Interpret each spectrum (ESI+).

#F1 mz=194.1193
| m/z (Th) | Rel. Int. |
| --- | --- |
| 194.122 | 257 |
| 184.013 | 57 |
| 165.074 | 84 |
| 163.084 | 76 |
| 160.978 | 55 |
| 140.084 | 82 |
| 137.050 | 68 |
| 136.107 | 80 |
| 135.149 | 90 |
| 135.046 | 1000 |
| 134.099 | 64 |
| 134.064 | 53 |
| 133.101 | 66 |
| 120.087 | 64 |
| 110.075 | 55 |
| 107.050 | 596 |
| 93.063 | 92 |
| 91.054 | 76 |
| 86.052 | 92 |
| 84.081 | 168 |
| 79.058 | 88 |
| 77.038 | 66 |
C11H16NO2+; most likely C11H15NO2 as [M+H]+. No structure assigned. Confidence 0.80. RT 133 s.
Peak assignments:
135.046: C8H7O2+ loss of C3H9N
133.101: C10H13+ loss of CH3NO2
107.050: C7H7O+ loss of C4H9NO
91.054: C7H7+
84.081: C5H10N+
77.038: C6H5+

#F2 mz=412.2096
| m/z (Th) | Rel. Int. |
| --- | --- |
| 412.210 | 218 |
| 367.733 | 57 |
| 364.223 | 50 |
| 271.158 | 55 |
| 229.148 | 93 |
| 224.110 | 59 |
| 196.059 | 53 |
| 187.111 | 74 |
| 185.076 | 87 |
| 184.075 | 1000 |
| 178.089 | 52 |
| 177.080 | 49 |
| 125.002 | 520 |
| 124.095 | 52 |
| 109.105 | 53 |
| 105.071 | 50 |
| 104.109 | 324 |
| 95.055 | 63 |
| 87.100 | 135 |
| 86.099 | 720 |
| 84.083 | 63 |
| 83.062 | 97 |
Tentatively the lipid LPC 9:1;O (C17H34NO8P, [M+H]+). Confidence 0.84. RT 140 s.
Peak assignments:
412.210: C17H35NO8P+ (precursor)
224.110: C15H14NO+
196.059: C9H10NO4+
187.111: C13H15O+
105.071: C8H9+

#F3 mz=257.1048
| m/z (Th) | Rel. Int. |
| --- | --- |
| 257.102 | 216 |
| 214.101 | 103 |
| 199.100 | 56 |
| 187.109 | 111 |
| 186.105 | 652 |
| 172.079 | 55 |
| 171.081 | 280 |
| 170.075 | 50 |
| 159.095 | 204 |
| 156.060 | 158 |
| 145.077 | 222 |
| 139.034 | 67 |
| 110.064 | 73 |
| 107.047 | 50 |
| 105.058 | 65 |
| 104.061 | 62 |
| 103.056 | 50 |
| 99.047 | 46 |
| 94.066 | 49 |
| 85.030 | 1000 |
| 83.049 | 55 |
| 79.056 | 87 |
C13H13N4O2+; most likely C13H12N4O2 as [M+H]+. No structure assigned. Confidence 0.88. RT 142 s.
Structure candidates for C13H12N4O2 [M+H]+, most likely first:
Lumiflavin, Cc1cc2nc3c(O)nc(=O)nc-3n(C)c2cc1C 0.46
8,9,10-trimethylbenzo[g]pteridine-2,4-dione, Cc1ccc2nc3c(=O)[nH]c(=O)nc-3n(C)c2c1C 0.10
1,7,8-trimethylbenzo[g]pteridine-2,4-dione, Cc1cc2nc3c(=O)[nH]c(=O)n(C)c3nc2cc1C 0.06
something else 0.38
Peak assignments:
257.102: C13H13N4O2+ (precursor)
186.105: C11H12N3+ loss of C2HNO2
145.077: C9H9N2+
103.056: C8H7+
94.066: C6H8N+
85.030: C4H5O2+
83.049: C5H7O+
79.056: C6H7+

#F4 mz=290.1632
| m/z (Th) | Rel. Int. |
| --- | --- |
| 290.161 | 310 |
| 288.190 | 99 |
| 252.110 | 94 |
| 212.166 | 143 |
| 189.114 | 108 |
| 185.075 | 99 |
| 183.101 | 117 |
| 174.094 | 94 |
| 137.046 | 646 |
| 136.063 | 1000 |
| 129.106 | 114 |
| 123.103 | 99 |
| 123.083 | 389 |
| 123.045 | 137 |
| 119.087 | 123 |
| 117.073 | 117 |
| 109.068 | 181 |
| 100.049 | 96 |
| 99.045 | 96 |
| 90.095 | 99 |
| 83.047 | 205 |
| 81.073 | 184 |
Ion formula probably C13H24NO6+. This scan alone may not settle the call. Much of the strong signal is not assigned to this ion. RT 142 s.

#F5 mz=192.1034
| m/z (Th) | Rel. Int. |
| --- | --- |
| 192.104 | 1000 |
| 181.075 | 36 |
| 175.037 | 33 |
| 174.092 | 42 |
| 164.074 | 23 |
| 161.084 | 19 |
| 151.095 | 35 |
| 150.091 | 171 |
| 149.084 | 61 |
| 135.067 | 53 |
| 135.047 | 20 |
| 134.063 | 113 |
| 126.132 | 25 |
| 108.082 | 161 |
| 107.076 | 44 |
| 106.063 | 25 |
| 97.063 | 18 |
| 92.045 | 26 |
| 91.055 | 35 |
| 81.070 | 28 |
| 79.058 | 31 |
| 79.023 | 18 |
Ion formula probably C11H14NO2+. This scan alone may not settle the call. Confidence 0.79. RT 143 s.
Peak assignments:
192.104: C11H14NO2+ (precursor)
174.092: C11H12NO+ loss of H2O
150.091: C9H12NO+ loss of C2H2O
108.082: C7H10N+ loss of C4H4O2
97.063: C6H9O+ loss of C5H5NO
91.055: C7H7+
81.070: C6H9+

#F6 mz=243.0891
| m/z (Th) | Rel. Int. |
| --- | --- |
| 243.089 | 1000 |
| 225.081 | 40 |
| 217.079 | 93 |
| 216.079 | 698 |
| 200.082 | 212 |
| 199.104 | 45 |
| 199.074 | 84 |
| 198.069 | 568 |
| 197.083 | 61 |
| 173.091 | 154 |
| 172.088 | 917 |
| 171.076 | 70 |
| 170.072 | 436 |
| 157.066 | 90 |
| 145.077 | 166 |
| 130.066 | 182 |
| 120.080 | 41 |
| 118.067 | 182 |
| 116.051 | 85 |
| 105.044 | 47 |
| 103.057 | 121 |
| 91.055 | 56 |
Likely lumichrome, Cc1cc2nc3[nH]c(=O)[nH]c(=O)c3nc2cc1C (C12H10N4O2, [M+H]+). Confidence 0.87. RT 144 s.
Structure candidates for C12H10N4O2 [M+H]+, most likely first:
lumichrome, Cc1cc2nc3[nH]c(=O)[nH]c(=O)c3nc2cc1C 0.87
something else 0.13
Peak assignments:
243.089: C12H11N4O2+ (precursor)
216.079: C11H10N3O2+ loss of HCN
200.082: C11H10N3O+ loss of HNCO
198.069: C11H8N3O+ loss of CH3NO
197.083: C11H9N4+ loss of CH2O2
172.088: C10H10N3+ loss of C2HNO2
170.072: C10H8N3+ loss of C2H3NO2
145.077: C9H9N2+ loss of C3H2N2O2
130.066: C9H8N+
118.067: C8H8N+
116.051: C8H6N+
105.044: C6H5N2+
91.055: C7H7+

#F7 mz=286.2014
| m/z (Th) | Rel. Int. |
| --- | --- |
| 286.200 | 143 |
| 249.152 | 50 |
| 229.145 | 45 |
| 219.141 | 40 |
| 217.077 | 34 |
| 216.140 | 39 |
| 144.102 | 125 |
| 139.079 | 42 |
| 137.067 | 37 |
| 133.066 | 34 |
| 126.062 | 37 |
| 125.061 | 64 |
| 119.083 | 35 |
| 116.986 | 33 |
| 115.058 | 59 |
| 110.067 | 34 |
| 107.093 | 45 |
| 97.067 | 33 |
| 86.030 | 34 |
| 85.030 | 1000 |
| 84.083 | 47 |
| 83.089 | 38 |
Ion formula probably C15H28NO4+. Confidence 0.80. RT 146 s.
Peak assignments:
286.200: C15H28NO4+ (precursor)
229.145: C12H21O4+ loss of C3H7N
144.102: C7H14NO2+
125.061: C7H9O2+
85.030: C4H5O2+
84.083: C5H10N+

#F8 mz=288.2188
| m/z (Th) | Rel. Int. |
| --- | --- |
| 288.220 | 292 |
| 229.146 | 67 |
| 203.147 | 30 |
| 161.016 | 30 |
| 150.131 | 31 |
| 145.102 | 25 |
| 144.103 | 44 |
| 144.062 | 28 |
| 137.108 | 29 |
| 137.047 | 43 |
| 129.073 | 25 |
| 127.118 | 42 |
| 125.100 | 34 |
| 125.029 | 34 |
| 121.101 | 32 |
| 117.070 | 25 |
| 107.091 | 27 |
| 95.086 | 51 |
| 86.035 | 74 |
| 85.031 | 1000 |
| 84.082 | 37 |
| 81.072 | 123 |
Ion formula probably C15H30NO4+. Much of the strong signal is not assigned to this ion. RT 147 s.

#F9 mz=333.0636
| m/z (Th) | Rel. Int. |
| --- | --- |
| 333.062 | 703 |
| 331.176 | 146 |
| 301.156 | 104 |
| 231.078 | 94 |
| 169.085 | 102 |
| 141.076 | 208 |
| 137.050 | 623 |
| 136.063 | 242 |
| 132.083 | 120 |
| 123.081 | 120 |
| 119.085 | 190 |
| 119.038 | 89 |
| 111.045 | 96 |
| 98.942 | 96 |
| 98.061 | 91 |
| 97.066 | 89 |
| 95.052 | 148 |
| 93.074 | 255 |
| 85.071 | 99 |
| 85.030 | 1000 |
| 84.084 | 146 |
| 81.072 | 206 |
[M+Na]+ of C12H14N4O4S; probably Sulfadimethoxine, COc1cc(NS(=O)(=O)c2ccc(N)cc2)nc(OC)n1 or a near isomer. Another ion of the same compound would help confirm this. Confidence 0.72. RT 150 s.
Peak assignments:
333.062: C12H14N4NaO4S+ (precursor)
231.078: C12H11N2O3+
123.081: C8H11O+
111.045: C6H7O2+
98.061: C5H8NO+
97.066: C6H9O+
85.030: C4H5O2+
81.072: C6H9+

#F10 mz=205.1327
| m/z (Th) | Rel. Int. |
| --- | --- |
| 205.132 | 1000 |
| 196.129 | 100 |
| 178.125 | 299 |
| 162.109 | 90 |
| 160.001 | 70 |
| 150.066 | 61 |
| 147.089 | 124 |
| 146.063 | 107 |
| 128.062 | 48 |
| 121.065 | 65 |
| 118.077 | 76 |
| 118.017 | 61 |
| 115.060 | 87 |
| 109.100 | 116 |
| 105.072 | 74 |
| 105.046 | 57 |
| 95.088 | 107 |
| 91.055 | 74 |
Ion formula probably C12H17N2O+. This scan alone may not settle the call. RT 151 s.

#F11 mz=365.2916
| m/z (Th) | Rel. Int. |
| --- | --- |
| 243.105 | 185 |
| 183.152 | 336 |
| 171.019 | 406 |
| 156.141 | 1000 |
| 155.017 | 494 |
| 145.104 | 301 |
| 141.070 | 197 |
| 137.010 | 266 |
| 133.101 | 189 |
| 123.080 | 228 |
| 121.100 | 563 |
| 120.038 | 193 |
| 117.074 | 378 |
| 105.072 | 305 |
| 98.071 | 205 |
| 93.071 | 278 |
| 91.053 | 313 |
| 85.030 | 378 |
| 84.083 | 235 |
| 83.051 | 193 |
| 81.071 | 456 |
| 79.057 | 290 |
The ion is C20H37N4O2+. This scan alone may not settle the call. Much of the strong signal is not assigned to this ion. RT 152 s.

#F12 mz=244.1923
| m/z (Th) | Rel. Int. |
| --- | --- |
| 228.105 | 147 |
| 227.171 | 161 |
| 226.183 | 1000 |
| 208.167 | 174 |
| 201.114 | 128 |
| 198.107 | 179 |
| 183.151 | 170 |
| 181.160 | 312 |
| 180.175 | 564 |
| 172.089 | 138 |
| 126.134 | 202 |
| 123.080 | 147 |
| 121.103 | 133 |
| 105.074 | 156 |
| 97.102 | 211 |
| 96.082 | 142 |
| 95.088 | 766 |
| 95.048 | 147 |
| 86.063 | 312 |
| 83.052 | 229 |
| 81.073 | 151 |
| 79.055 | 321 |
Tentatively N-Undecanoylglycine, CCCCCCCCCCC(=O)NCC(=O)O or a related isomer (C13H25NO3, [M+H]+). Confidence 0.58. RT 153 s.
Structure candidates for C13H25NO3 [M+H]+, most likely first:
N-Undecanoylglycine, CCCCCCCCCCC(=O)NCC(=O)O 0.45
something else 0.55
Peak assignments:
226.183: C13H24NO2+ loss of H2O
208.167: C13H22NO+ loss of 2 H2O
181.160: C12H21O+ loss of CH5NO2
180.175: C12H22N+ loss of CH2O2 + H2O
123.080: C8H11O+
121.103: C9H13+
97.102: C7H13+
96.082: C6H10N+
95.048: C6H7O+
79.055: C6H7+

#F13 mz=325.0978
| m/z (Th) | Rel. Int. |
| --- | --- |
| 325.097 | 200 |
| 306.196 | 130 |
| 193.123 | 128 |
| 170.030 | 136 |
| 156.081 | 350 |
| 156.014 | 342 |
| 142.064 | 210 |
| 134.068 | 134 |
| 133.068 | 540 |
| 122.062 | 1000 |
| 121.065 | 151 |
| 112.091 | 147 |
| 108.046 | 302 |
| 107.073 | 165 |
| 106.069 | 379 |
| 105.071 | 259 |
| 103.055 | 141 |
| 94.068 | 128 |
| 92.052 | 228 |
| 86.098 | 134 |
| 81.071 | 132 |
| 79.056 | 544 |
Ion formula probably C13H17N4O4S+. Confidence 0.58. RT 154 s.
Structure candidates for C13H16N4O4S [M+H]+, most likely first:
CCOc1ncnc(NS(=O)(=O)c2ccc(N)cc2)c1OC 0.21
CNc1ccc(S(=O)(=O)Nc2ncnc(OC)c2OC)cc1 0.05
something else 0.74
Peak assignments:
325.097: C13H17N4O4S+ (precursor)
156.081: C11H10N+
142.064: C10H8N+
133.068: C6H13OS+
121.065: C8H9O+
106.069: C4H12NS+
105.071: C8H9+
103.055: C8H7+
92.052: C3H10NS+
86.098: C5H12N+
81.071: C6H9+

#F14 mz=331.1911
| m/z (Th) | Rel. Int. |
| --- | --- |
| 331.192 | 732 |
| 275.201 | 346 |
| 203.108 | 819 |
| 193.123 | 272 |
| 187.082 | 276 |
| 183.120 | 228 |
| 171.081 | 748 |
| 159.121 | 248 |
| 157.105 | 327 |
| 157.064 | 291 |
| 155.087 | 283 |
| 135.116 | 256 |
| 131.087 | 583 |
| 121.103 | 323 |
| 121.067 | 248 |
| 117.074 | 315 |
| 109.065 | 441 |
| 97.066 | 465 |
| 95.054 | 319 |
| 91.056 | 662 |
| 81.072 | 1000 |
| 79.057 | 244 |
The ion is C20H27O4+. RT 157 s.

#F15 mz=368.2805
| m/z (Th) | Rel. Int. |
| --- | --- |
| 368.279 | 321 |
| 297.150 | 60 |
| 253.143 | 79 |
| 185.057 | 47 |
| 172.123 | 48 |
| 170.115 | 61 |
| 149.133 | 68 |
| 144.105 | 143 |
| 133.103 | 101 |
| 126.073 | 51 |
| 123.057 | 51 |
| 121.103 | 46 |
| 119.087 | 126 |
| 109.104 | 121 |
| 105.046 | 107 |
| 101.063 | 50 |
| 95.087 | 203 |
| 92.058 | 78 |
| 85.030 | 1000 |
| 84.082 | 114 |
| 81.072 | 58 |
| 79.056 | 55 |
Ion formula probably C21H38NO4+. Confidence 0.83. RT 158 s.
Peak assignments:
368.279: C21H38NO4+ (precursor)
253.143: C14H21O4+
149.133: C11H17+
133.103: C10H13+
119.087: C9H11+
95.087: C7H11+
85.030: C4H5O2+
84.082: C5H10N+
81.072: C6H9+
79.056: C6H7+

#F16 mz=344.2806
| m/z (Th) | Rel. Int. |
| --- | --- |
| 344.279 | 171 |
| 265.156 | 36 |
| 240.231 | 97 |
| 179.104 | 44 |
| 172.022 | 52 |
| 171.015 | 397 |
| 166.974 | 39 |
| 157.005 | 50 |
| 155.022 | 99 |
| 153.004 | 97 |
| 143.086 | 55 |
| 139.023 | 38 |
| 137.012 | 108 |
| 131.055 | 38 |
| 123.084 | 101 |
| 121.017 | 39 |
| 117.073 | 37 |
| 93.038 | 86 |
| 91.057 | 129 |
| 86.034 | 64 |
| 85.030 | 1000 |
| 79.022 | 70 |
Ion formula probably C19H38NO4+. This scan alone may not settle the call. Confidence 0.83. RT 161 s.
Peak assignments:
344.279: C19H38NO4+ (precursor)
240.231: C15H30NO+
143.086: C11H11+
85.030: C4H5O2+

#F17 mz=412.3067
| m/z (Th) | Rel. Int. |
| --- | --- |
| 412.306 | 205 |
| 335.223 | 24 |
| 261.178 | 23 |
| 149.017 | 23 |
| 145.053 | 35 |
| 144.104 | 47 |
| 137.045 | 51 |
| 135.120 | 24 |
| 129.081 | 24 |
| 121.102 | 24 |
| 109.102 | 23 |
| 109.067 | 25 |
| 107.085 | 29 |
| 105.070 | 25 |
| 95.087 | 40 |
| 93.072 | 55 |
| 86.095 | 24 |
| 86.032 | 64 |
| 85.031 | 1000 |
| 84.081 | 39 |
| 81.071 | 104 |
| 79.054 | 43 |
The ion is C23H42NO5+. Much of the strong signal is not assigned to this ion. RT 162 s.

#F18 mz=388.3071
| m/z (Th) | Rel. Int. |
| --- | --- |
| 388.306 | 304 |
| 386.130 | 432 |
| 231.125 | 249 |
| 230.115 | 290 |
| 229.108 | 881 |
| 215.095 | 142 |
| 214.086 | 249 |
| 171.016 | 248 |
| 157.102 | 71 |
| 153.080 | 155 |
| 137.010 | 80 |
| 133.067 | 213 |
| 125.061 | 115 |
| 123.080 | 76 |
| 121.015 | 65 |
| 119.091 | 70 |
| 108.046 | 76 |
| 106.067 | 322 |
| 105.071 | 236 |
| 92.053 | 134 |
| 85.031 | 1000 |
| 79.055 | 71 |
Ion formula probably C21H42NO5+. This scan alone may not settle the call. Much of the strong signal is not assigned to this ion. RT 163 s.

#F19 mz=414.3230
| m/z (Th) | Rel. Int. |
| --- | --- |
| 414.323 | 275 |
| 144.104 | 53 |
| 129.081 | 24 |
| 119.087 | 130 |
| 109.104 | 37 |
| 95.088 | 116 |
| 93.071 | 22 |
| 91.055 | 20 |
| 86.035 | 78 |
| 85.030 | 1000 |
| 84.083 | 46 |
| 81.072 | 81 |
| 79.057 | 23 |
Ion formula probably C23H44NO5+. Much of the strong signal is not assigned to this ion. RT 165 s.

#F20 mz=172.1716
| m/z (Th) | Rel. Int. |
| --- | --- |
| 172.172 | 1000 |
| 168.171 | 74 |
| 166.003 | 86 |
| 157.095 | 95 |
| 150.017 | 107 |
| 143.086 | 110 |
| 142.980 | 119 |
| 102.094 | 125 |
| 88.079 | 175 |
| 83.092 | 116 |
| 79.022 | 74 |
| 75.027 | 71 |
Ion formula probably C10H22NO+. This scan alone may not settle the call. RT 165 s.

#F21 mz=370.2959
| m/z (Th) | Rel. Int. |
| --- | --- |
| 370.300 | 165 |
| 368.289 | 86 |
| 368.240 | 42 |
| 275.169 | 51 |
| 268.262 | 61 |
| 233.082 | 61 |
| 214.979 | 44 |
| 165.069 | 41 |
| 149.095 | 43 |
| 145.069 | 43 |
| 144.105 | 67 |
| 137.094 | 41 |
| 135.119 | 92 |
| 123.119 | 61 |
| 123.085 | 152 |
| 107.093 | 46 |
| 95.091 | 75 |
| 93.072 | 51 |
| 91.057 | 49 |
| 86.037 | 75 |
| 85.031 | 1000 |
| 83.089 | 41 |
The ion is C21H40NO4+. Much of the strong signal is not assigned to this ion. RT 167 s.

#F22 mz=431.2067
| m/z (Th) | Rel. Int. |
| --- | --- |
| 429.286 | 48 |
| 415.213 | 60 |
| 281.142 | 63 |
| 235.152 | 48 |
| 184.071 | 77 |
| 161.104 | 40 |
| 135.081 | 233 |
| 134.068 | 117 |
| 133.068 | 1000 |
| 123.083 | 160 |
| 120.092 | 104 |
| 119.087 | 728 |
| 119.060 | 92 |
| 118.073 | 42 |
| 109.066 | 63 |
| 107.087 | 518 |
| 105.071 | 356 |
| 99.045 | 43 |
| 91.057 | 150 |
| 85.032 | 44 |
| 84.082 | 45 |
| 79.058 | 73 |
Ion formula probably C22H32NaO7+. This scan alone may not settle the call. Confidence 0.73. RT 168 s.
Peak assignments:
235.152: C11H23O5+
135.081: C9H11O+
119.087: C9H11+
109.066: C7H9O+
107.087: C8H11+
105.071: C8H9+
99.045: C5H7O2+

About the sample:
Species: Mus musculus
MS platform: maXis
Run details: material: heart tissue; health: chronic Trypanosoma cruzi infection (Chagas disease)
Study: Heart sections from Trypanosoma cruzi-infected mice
